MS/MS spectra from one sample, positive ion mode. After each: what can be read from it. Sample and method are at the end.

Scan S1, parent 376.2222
BIG PEAKS (>33%) | 120.0798 [C8H10N+],229.1539 [C11H21N2O3+],217.1360,172.1161,263.1387 [C14H19N2O3+]
MID-SIZE PEAKS (8-33%) | 374.1944,132.0770 [C4H10N3O2+],121.0854,188.0744,121.0633 [C8H9O+],182.1114 [C5H16N3O4+],104.0540,134.0570,183.1493 [C10H19N2O+],212.0878,219.1483 [C13H19N2O+],300.1361 [C18H20O4+•],184.1351,196.1025,212.1093,231.1213,137.0606,146.0561 [C4H8N3O3+],178.0677,198.0522,277.1495,164.1027 [C5H14N3O3+],179.1180 [C10H15N2O+]
C20H30N3O4+; most likely C20H29N3O4 as [M+H]+. No structure assigned. RT = 4.1 min.
Chance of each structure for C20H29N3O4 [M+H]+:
  0.22 Phe-Pro-Ile, CCC(C)C(NC(=O)C1CCCN1C(=O)C(N)Cc1ccccc1)C(=O)O
  0.11 CC(C)C(NC(=O)C1CCN(C(=O)C(N)Cc2ccccc2)CC1)C(=O)O
  0.67 not listed

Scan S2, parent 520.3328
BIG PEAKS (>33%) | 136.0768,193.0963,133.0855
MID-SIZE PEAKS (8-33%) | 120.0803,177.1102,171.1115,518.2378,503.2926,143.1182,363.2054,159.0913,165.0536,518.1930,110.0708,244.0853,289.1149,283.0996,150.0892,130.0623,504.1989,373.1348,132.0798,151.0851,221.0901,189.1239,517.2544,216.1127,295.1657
Tentative composition C22H50NO12+. This scan alone may not settle the call. RT = 3.8 min

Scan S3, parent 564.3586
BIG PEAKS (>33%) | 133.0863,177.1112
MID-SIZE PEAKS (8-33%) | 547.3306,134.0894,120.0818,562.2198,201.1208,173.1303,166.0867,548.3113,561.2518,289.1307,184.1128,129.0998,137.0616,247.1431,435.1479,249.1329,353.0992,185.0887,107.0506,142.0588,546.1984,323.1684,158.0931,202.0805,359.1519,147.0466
Likely dodecaethylene glycol, OCCOCCOCCOCCOCCOCCOCCOCCOCCOCCOCCOCCO (C24H50O13, [M+NH4]+). RT = 3.9 min

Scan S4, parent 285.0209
BIG PEAKS (>33%) | 108.0441 [C6H6NO+],156.0104 [C6H6NO2S+]
MID-SIZE PEAKS (8-33%) | 92.0496 [C6H6N+],130.0173,109.0477
SMALL PEAKS (<8%) | 184.0715,93.0533,193.0863,158.0073,132.0129,129.1002,167.0761,216.0761,237.1498,122.0952,146.0562,148.0799,270.1118,157.0134,184.1054,144.0757,151.0816,224.0984,121.0783,242.0794,186.0777,135.0807,198.0836
Likely Sulfachloropyridazine, Nc1ccc(S(=O)(=O)Nc2ccc(Cl)nn2)cc1 (C10H9ClN4O2S, [M+H]+). Likely class: Benzene and substituted derivatives. RT = 3.7 min.
Chance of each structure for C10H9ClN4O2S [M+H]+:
  0.86 Sulfachloropyridazine, Nc1ccc(S(=O)(=O)Nc2ccc(Cl)nn2)cc1
  0.04 Sulfaclozine, Nc1ccc(S(=O)(=O)Nc2cncc(Cl)n2)cc1
  0.10 not listed

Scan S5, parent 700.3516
BIG PEAKS (>33%) | 229.1542 [C11H21N2O3+]
MID-SIZE PEAKS (8-33%) | 201.1229 [C9H17N2O3+],472.2040 [C19H30N5O9+],230.1573,182.0801 [C9H12NO3+],286.1403,244.0920,229.1169,343.1604
SMALL PEAKS (<8%) | 444.2113 [C23H30N3O6+],285.1436,697.3234,359.1196,473.2097,102.0549 [C4H8NO2+],227.1044,164.0698 [C9H10NO2+],256.1299 [C12H14N7+],698.3188,313.1355,700.3466 [C30H50N7O12+ (precursor)],130.0511,370.1613,209.0926,183.1475,427.1841,132.0975,454.1980
Tentative composition C30H50N7O12+. RT = 3.8 min

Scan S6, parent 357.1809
BIG PEAKS (>33%) | 311.1132 [C18H17NO4+•],120.0803 [C8H10N+],96.0440 [C5H6NO+],146.0595 [C9H8NO+],357.1786 [C20H25N2O4+ (precursor)],254.0891
MID-SIZE PEAKS (8-33%) | 312.1162,355.1652,166.0885,226.0979 [C15H14O2+•],228.0997 [C14H14NO2+],137.0624,255.0927,311.1616,152.0739,147.0630,103.0558,109.0505 [C6H7NO+•],162.0916 [C10H12NO+],190.0816,130.0654 [C9H8N+],167.0782,192.0638 [C10H10NO3+],231.0680,275.1181 [C18H15N2O+],237.0447,149.0591 [C9H9O2+],227.1011 [C10H15N2O4+]
Tentative composition C20H25N2O4+. RT = 4.0 min

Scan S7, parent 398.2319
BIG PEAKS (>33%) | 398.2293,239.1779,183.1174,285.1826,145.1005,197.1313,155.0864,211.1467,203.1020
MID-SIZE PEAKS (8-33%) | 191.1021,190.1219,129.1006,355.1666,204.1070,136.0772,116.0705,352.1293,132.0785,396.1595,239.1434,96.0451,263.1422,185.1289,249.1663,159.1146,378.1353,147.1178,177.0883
C24H32NO4+; most likely C24H31NO4 as [M+H]+. No structure assigned. RT = 3.9 min

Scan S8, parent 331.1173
BIG PEAKS (>33%) | 149.0594 [C9H9O2+],161.0578 [C10H9O2+],123.0439 [C7H7O2+]
MID-SIZE PEAKS (8-33%) | 172.0859,175.0764,285.1664,165.0566,150.0632,249.0961,121.0653 [C8H9O+],329.1615,280.0721 [C17H12O4+•],284.1282,217.1021,229.0784,238.0833 [C12H14O5+•],137.0576,121.0275 [C7H5O2+],218.0931,192.0951,162.0589,295.1009,133.0679,131.0511,311.0903,265.0833 [C17H13O3+],198.0981,284.0786
C18H19O6+; most likely C18H18O6 as [M+H]+. No structure assigned. RT = 4.0 min

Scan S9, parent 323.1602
BIG PEAKS (>33%) | 164.0705 [C9H10NO2+],136.0758 [C8H10NO+]
MID-SIZE PEAKS (8-33%) | 124.0756 [C7H10NO+],182.0804 [C9H12NO3+],165.0741
SMALL PEAKS (<8%) | 137.0785,96.0821,122.0567,138.0892,278.1333
Tentative composition C16H23N2O5+. RT = 3.7 min

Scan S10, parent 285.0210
BIG PEAKS (>33%) | 108.0444 [C6H6NO+],156.0113 [C6H6NO2S+]
MID-SIZE PEAKS (8-33%) | 92.0492 [C6H6N+],130.0160 [C4H5ClN3+]
SMALL PEAKS (<8%) | 109.0481,157.0145,132.0131,173.1066,158.0110,93.0535,243.0851,172.0872,193.9619,216.1147,229.1003,156.0996,216.0771
Likely Sulfachloropyridazine, Nc1ccc(S(=O)(=O)Nc2ccc(Cl)nn2)cc1 (C10H9ClN4O2S, [M+H]+). RT = 3.6 min.
Chance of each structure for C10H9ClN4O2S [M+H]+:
  0.87 Sulfachloropyridazine, Nc1ccc(S(=O)(=O)Nc2ccc(Cl)nn2)cc1
  0.04 Sulfaclozine, Nc1ccc(S(=O)(=O)Nc2cncc(Cl)n2)cc1
  0.09 not listed

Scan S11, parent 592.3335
BIG PEAKS (>33%) | 229.1557 [C14H19N3+•],279.1315 [C14H19N2O4+],359.1338 [C17H19N4O5+],136.0725,366.1635 [C17H24N3O6+],120.0812 [C8H10N+],157.0969 [C7H13N2O2+],455.1687
MID-SIZE PEAKS (8-33%) | 590.2568,217.0970 [C12H13N2O2+],590.3079,213.1621 [C16H21+],280.1339,217.1426,263.1145,201.1229 [C9H17N2O3+],548.2161,130.0719,137.0619,132.0825,159.0875 [C5H11N4O2+],165.0575 [C12H7N+•],383.1463,590.2000,592.3341 [C29H46N5O8+ (precursor)],112.0766,129.1025 [C6H13N2O+],402.1638 [C20H24N3O6+]
C29H46N5O8+; most likely C29H45N5O8 as [M+H]+. No structure assigned. Likely class: Polypeptides. This scan alone may not settle the call. RT = 3.9 min

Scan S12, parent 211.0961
BIG PEAKS (>33%) | 123.0443 [C7H7O2+],149.0597 [C9H9O2+]
MID-SIZE PEAKS (8-33%) | 165.0910 [C10H13O2+],124.0475,121.0646 [C8H9O+],150.0630
SMALL PEAKS (<8%) | 103.0549 [C8H7+],193.0846 [C11H13O3+],147.0795 [C10H11O+],95.0493,160.0496,175.0742,137.0599,131.0497,107.0500,147.0424,151.0732
[M+H]+ of C11H14O4; best candidate, uncertain: O=C(O)CCCCc1cc(O)cc(O)c1. RT = 3.7 min.
Chance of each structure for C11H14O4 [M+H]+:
  0.58 O=C(O)CCCCc1cc(O)cc(O)c1
  0.06 5-34DiHydroxyPhenylValeric acid, O=C(O)CCCCc1ccc(O)c(O)c1
  0.36 not listed

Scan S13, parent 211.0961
BIG PEAKS (>33%) | 123.0440 [C7H7O2+],149.0595 [C9H9O2+]
MID-SIZE PEAKS (8-33%) | 165.0905 [C10H13O2+],121.0640 [C8H9O+],124.0475
SMALL PEAKS (<8%) | 150.0629,193.0854 [C11H13O3+],175.0746 [C11H11O2+],103.0532 [C8H7+],147.0798 [C10H11O+],137.0577,131.0484,91.0535,166.0918,95.0487,151.0731,105.0696
[M+H]+ of C11H14O4; best candidate, uncertain: O=C(O)CCCCc1cc(O)cc(O)c1. RT = 3.7 min.
Chance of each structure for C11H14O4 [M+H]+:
  0.59 O=C(O)CCCCc1cc(O)cc(O)c1
  0.06 5-34DiHydroxyPhenylValeric acid, O=C(O)CCCCc1ccc(O)c(O)c1
  0.35 not listed

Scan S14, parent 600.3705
BIG PEAKS (>33%) | 242.1486 [C11H20N3O3+],143.1162,171.1119 [C8H15N2O2+],313.2128,299.1750 [C18H23N2O2+],120.0810 [C8H10N+],228.1332 [C10H18N3O3+],398.2357
MID-SIZE PEAKS (8-33%) | 197.1245 [C5H17N4O4+],598.2655,227.0950,319.1604 [C12H23N4O6+],137.0602 [C8H9O2+],582.2620,218.0833,153.0709,293.0964,310.2157 [C21H28NO+],201.1203,243.1425,285.1516,136.0787,204.0671 [C14H8N2+•],272.1516 [C16H20N2O2+•],409.2771,207.0681 [C14H9NO+•],251.1002,346.1479 [C15H24NO8+]
C27H50N7O8+; most likely C27H49N7O8 as [M+H]+. No structure assigned. This scan alone may not settle the call. RT = 4.1 min

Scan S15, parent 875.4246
BIG PEAKS (>33%) | 214.1181 [C9H16N3O3+],613.2901,263.1378 [C14H19N2O3+],313.1868,186.1232 [C8H16N3O2+],400.1827
MID-SIZE PEAKS (8-33%) | 502.2590,428.2093,614.2989,875.4270 [C39H59N10O13+ (precursor)],514.2278,596.2623,314.1907,301.1123,485.2315,289.1496,215.1059 [C14H15O2+],166.0878,662.3034,300.1201,382.1661,486.2379,568.2801
SMALL PEAKS (<8%) | 585.2964,190.0823,595.2829,481.2360,546.2177
Tentative composition C39H59N10O13+. RT = 4.0 min

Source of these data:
Organisms in the study include: Homo sapiens, Rattus norvegicus
Acquired on: maXis
Preparation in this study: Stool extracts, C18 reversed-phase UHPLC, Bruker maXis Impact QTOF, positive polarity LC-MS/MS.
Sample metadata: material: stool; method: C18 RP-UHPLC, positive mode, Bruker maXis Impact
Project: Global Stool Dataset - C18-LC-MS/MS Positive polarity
Keywords: Stool
